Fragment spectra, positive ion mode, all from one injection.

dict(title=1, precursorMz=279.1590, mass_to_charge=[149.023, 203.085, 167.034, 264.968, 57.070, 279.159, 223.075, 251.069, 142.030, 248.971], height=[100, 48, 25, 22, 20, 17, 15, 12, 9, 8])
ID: Ion C16H23O4+, likely [M+H]+ of C16H22O4; structure open. Class: Benzene and substituted derivatives. This scan alone may not settle the call. tR 108 s. Energy setting: 21.
Chance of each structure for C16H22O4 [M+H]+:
- Octyl hydrogen phthalate, CCCCCCCCOC(=O)c1ccccc1C(=O)O 0.31
- Diisobutyl phthalate, CC(C)COC(=O)c1ccccc1C(=O)OCC(C)C 0.10
- Dibutyl phthalate, CCCCOC(=O)c1ccccc1C(=O)OCCCC 0.05
- something else 0.54
Peak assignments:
- m/z 279.159 C16H23O4+ precursor
- m/z 167.034 C8H7O4+
- m/z 149.023 C8H5O3+
- m/z 57.070 C4H9+

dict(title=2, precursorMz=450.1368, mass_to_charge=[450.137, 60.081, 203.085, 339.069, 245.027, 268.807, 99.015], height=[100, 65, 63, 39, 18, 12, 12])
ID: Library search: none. Formula candidates: C25H24NO5S+ 0.66; C19H25NNaO10+ 0.33. If C25H24NO5S+: fragment formulas: 339.069 C19H15O4S+, 245.027 C13H9O3S+, 203.085 C16H11+, 60.081 C3H10N+. The spectrum may be mixed. tR 113 s. Energy setting: 21.

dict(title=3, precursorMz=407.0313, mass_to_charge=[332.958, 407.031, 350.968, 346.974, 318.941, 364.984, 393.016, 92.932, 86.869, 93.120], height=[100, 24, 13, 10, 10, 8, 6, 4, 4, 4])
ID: Reads as inorganic or metal-containing ion. tR 112 s. Energy setting: 21.

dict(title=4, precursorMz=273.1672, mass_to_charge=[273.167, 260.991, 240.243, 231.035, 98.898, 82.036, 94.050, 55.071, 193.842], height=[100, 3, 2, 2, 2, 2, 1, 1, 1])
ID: Ion formula C12H26NaO5+; adduct and structure open. Another ion of the same compound would help confirm this. tR 108 s. Energy setting: 21.

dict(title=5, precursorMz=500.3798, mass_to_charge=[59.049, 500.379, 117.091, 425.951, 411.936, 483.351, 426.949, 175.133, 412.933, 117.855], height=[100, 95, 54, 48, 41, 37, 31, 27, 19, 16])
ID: [M+NH4]+ of C24H50O9, probably PPG (8), CC(O)COC(C)COC(C)COC(C)COC(C)COC(C)COC(C)COC(C)CO. Class: Organooxygen compounds. This scan alone may not settle the call. tR 112 s. Energy setting: 21.
Chance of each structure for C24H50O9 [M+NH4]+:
- PPG (8), CC(O)COC(C)COC(C)COC(C)COC(C)COC(C)COC(C)COC(C)CO 0.86
- something else 0.14
Peak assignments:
- m/z 500.379 C24H54NO9+ precursor
- m/z 483.351 C24H51O9+
- m/z 175.133 C9H19O3+
- m/z 117.091 C6H13O2+
- m/z 59.049 C3H7O+

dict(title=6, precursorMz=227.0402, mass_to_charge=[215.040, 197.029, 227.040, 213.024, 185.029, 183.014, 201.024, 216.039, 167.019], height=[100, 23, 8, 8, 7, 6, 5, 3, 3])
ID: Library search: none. Formula candidates: C10H12ClN2S+ 0.36. Mass differences fit CH2O to 197.029. tR 110 s. Energy setting: 21.

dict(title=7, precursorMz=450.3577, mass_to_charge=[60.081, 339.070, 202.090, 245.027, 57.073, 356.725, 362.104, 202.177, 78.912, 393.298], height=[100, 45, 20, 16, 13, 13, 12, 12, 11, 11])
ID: Best ion formula, uncertain: C27H48NO4+. This scan alone may not settle the call. The spectrum may be mixed. tR 111 s. Energy setting: 21.

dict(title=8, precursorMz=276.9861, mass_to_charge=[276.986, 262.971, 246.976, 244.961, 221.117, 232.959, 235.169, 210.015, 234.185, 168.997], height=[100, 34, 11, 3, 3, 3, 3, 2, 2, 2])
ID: Reads as inorganic or metal-containing ion. tR 109 s. Energy setting: 21.

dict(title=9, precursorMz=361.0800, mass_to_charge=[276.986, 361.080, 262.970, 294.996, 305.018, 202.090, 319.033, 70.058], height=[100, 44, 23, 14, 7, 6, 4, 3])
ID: Reads as metal adduct ion. tR 108 s. Energy setting: 21.

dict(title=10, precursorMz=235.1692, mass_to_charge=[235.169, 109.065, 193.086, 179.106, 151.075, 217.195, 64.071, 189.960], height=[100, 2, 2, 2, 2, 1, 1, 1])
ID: Ion C15H23O2+, likely [M+H]+ of C15H22O2; structure open. tR 107 s. Energy setting: 21.
Chance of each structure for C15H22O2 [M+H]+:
- CCCCCCCC(=O)Oc1ccc(C)cc1 0.33
- something else 0.67
Peak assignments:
- m/z 235.169 C15H23O2+ precursor
- m/z 179.106 C11H15O2+
- m/z 151.075 C9H11O2+
- m/z 109.065 C7H9O+

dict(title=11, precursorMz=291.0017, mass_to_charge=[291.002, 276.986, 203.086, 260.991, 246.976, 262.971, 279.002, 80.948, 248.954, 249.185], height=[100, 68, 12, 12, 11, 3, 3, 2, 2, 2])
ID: Reads as inorganic or metal-containing ion. tR 113 s. Energy setting: 21.

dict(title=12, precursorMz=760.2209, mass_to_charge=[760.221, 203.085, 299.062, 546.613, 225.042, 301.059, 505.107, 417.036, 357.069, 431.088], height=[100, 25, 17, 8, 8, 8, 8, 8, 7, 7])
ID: Reads as siloxane background ion. This scan alone may not settle the call. The spectrum may be mixed. tR 107 s. Energy setting: 21.

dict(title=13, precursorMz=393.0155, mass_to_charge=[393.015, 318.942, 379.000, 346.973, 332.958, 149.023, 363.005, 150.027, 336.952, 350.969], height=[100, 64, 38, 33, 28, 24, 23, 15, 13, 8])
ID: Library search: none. No confident formula. Mass differences fit CH2O to 363.005, C3H6 to 350.969, C2H6O to 346.973, C4H8 to 336.952. tR 113 s. Energy setting: 21.

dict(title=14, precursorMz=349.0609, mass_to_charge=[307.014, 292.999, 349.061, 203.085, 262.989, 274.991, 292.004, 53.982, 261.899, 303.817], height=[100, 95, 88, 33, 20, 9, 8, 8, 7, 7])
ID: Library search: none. No confident formula. Mass differences fit C3H6 to 307.014, C4H8 to 292.999. tR 111 s. Energy setting: 21.

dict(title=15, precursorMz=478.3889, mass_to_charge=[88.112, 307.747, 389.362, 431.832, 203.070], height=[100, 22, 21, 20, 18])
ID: Best ion formula, uncertain: C29H52NO4+. tR 109 s. Energy setting: 21.
Peak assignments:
- m/z 389.362 C23H49O4+
- m/z 203.070 C12H11O3+
- m/z 88.112 C5H14N+

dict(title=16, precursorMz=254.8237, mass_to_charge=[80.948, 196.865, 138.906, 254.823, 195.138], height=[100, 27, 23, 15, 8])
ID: Reads as inorganic or metal-containing ion. tR 113 s. Energy setting: 21.

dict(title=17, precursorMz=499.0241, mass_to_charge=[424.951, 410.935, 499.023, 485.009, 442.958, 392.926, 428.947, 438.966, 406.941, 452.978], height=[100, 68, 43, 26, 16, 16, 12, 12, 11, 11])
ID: Reads as inorganic or metal-containing ion. tR 111 s. Energy setting: 21.

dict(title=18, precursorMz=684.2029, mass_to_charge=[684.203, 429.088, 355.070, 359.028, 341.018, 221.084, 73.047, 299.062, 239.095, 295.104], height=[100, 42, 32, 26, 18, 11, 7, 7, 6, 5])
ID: Reads as siloxane background ion. tR 107 s. Energy setting: 21.

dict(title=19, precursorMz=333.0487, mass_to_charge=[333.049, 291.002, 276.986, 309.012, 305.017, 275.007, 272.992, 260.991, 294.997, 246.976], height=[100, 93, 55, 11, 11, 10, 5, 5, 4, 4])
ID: Reads as metal adduct ion. tR 109 s. Energy setting: 21.

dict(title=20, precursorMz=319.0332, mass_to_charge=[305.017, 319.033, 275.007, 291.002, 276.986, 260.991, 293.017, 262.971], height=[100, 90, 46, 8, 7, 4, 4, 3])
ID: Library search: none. Formula candidates: C8H15O11S+ 0.74. If C8H15O11S+: fragment formulas: 305.017 C7H13O11S+, 291.002 C6H11O11S+, 276.986 C5H9O11S+, 275.007 C6H11O10S+, 260.991 C5H9O10S+. tR 108 s. Energy setting: 21.

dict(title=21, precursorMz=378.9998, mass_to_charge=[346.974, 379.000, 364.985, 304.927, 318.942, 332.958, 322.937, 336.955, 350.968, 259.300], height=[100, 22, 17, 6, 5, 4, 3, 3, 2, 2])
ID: Reads as inorganic or metal-containing ion. tR 110 s. Energy setting: 21.

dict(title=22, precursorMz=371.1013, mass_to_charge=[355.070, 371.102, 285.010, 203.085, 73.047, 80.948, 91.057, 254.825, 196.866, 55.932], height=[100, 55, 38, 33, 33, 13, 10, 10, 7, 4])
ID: Reads as siloxane background ion. tR 111 s. Energy setting: 21.

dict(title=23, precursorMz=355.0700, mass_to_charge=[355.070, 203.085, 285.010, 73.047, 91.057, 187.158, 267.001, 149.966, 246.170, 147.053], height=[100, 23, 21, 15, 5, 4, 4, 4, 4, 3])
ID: Reads as siloxane background ion. tR 111 s. Energy setting: 21.

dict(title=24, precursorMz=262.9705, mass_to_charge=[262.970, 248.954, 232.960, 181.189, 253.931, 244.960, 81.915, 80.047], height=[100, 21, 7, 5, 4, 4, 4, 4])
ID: Reads as inorganic or metal-containing ion. This scan alone may not settle the call. tR 113 s. Energy setting: 21.

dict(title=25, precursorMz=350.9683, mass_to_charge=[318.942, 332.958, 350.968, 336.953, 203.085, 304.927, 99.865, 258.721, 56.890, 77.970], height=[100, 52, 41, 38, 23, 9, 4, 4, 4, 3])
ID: Reads as inorganic or metal-containing ion. tR 111 s. Energy setting: 21.

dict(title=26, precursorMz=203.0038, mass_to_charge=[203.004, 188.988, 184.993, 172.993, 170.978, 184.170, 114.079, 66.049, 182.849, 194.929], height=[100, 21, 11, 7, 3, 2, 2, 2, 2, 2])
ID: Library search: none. Formula candidates: C7H8ClN2OS+ 0.66; C6H8N2O2PS+ 0.20; C4H11O5S2+ 0.13. The first would be C7H7ClN2OS as [M+H]+. If C7H8ClN2OS+: assigned ions: 188.988 C6H6ClN2OS+, 184.993 C7H6ClN2S+, 172.993 C6H6ClN2S+, 170.978 C6H4ClN2S+. Mass differences fit H2O to 184.993, CH2O to 172.993, CH4O to 170.978. tR 112 s. Energy setting: 21.

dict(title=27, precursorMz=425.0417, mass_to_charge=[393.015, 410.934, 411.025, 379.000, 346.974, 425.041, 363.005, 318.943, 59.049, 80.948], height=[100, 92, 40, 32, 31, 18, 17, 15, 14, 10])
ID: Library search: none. No confident formula. Mass differences fit CH4O to 393.015, C2H6O to 379.000. tR 110 s. Energy setting: 21.

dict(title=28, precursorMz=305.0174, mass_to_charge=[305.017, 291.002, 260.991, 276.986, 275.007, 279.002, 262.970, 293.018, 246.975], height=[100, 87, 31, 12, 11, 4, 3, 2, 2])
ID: Reads as metal adduct ion. tR 112 s. Energy setting: 21.

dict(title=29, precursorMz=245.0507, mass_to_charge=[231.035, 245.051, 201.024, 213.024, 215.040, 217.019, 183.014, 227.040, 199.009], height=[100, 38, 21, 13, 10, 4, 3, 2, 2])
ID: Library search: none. Formula candidates: C9H14N2O2PS+ 0.30. Mass differences fit CH4O to 213.024. tR 110 s. Energy setting: 21.

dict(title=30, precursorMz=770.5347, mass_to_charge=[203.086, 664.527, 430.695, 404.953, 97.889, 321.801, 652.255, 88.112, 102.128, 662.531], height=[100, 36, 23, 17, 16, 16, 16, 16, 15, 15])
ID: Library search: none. No confident formula. tR 112 s. Energy setting: 21.

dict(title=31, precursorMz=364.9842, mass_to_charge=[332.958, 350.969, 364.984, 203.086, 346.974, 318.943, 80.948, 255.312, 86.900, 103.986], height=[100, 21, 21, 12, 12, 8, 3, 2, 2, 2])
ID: Reads as inorganic or metal-containing ion. tR 110 s. Energy setting: 21.

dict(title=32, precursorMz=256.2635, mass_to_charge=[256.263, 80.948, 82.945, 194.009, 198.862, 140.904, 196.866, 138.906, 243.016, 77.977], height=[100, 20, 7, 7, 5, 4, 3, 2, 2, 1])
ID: Best ion formula, uncertain: C16H34NO+. Another ion of the same compound would help confirm this. The spectrum may be mixed. tR 107 s. Energy setting: 21.

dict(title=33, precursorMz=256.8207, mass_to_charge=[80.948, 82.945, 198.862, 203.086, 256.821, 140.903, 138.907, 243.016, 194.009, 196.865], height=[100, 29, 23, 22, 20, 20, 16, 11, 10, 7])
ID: Reads as inorganic or metal-containing ion. The spectrum may be mixed. tR 113 s. Energy setting: 21.

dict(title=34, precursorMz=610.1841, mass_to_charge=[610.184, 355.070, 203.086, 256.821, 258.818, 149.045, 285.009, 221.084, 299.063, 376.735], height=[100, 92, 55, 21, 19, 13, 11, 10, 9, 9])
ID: Reads as siloxane background ion. This scan alone may not settle the call. tR 107 s. Energy setting: 21.

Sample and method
Organism: Homo sapiens; human cytomegalovirus
Acquired on: Thermo Orbitrap Exploris 240
Material: cultured primary fibroblast cells
Treatment: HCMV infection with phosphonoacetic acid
Time: 72 hours post infection
Method: positive mode, reversed phase C18
Dose: 100 ug/mL
Strain: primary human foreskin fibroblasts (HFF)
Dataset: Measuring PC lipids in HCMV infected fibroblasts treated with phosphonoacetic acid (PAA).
